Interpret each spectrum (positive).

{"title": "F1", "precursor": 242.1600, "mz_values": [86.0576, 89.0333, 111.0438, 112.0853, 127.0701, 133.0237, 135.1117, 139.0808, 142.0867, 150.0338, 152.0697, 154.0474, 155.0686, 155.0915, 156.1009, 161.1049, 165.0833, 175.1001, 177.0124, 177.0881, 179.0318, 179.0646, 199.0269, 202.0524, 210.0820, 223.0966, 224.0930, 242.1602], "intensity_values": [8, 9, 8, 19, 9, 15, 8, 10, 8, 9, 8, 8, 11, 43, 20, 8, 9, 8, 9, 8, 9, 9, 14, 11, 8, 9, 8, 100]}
By mass alone: 155.0915 C6H11N4O+, 135.1117 C5H15N2O2+. Formula: undetermined. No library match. RT = 0.6 min

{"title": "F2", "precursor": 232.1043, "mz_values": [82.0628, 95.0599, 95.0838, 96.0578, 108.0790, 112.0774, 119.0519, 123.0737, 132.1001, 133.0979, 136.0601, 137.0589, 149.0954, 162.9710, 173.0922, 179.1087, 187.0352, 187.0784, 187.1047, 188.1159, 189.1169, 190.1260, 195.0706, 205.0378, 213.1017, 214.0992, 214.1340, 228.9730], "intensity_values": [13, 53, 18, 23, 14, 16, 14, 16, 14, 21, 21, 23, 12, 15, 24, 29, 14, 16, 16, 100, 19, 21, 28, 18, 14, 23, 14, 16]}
By mass alone: 95.0599 C5H7N2+. Formula: undetermined. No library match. RT = 0.6 min

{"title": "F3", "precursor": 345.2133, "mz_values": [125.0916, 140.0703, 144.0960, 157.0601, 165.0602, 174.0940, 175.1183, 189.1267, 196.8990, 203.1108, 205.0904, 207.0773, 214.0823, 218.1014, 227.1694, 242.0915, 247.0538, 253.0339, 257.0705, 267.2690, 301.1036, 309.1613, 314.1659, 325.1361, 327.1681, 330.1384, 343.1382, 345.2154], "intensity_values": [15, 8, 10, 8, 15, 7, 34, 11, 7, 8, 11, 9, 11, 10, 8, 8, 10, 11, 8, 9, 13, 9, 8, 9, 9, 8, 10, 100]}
By mass alone: 157.0601 C6H9N2O3+, 140.0703 C7H10NO2+. Formula: undetermined. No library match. RT = 1.2 min

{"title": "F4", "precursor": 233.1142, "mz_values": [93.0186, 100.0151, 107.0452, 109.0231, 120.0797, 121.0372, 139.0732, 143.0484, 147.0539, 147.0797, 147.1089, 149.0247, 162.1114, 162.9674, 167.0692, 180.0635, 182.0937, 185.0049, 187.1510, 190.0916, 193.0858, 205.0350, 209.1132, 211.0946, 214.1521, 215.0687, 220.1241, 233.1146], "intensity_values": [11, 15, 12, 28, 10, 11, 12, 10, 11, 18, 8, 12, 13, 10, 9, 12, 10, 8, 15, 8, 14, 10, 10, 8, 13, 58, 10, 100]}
Formula: undetermined. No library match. RT = 3.3 min

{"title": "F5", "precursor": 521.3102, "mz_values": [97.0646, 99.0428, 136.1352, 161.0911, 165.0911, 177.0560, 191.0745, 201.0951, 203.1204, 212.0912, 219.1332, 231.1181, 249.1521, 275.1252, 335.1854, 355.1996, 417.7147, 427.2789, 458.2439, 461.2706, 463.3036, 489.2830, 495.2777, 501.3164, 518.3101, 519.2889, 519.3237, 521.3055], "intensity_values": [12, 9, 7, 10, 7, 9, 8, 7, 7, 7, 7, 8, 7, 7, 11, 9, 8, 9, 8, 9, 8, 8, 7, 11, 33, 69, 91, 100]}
By mass alone: 161.0911 C6H13N2O3+, 97.0646 C6H9O+. Formula: undetermined. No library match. RT = 4.1 min

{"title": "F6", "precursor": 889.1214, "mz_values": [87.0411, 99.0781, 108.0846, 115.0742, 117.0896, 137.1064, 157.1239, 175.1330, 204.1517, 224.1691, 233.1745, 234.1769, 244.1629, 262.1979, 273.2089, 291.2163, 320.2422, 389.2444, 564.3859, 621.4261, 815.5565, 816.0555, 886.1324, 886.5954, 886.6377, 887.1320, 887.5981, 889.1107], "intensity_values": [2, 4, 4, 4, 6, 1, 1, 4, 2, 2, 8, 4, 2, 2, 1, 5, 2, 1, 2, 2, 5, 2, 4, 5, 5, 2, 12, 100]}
By mass alone: 137.1064 C8H13N2+. Formula: undetermined. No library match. RT = 8.5 min

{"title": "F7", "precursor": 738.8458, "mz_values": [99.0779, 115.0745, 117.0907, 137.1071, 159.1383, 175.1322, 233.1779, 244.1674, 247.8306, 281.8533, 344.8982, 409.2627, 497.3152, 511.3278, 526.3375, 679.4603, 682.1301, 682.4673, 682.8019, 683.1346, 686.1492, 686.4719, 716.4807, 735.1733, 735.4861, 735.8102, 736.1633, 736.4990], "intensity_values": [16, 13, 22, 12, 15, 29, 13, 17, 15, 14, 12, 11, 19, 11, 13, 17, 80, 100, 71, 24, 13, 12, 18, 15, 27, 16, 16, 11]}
By mass alone: 137.1071 C8H13N2+, 117.0907 C6H13O2+. Formula: undetermined. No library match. RT = 9.5 min

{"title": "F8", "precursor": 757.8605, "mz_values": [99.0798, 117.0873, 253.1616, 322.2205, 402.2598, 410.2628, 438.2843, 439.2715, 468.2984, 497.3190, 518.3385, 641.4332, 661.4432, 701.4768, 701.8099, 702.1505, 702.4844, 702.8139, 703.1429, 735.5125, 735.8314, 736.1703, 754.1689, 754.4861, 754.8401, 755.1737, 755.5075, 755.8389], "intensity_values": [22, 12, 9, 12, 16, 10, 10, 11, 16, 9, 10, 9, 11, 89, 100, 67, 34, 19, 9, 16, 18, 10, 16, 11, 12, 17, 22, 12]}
By mass alone: 99.0798 C6H11O+. Formula: undetermined. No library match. RT = 9.8 min

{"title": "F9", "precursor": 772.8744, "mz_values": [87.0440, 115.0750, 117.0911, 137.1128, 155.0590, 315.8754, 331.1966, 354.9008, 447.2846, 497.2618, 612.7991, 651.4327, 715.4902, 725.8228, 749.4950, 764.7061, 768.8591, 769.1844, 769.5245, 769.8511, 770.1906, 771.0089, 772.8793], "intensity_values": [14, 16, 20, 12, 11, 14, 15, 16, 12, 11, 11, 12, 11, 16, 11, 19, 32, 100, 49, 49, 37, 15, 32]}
By mass alone: 117.0911 C6H13O2+, 115.0750 C6H11O2+, 87.0440 C4H7O2+. Formula: undetermined. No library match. RT = 10.3 min

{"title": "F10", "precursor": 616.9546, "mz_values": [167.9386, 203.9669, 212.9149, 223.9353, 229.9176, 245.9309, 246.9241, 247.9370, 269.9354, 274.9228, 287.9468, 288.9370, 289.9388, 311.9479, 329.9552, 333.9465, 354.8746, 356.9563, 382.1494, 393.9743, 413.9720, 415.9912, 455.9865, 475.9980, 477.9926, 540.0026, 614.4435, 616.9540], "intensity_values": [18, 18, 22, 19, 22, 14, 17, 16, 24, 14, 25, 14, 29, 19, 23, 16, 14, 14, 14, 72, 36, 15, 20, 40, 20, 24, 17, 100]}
Likely inorganic or metal-containing ion. Estimated probability 0.65. RT = 10.5 min
